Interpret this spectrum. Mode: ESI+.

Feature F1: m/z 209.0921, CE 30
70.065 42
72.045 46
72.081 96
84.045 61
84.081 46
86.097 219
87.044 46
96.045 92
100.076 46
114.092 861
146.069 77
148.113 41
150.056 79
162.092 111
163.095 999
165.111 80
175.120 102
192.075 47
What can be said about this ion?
Tentative composition C10H13N2O3+. This scan alone may not settle the call.

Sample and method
Acquired on: Thermo Orbitrap Exploris 480
Run details: extract: 50% methanol, C18 solid phase extraction; clinical group: healthy control; material: feces; chromatography: Reversed phase; CORTECS UPLC T3 (50 x 2.1mm, 1.6um); condition: Control
Project: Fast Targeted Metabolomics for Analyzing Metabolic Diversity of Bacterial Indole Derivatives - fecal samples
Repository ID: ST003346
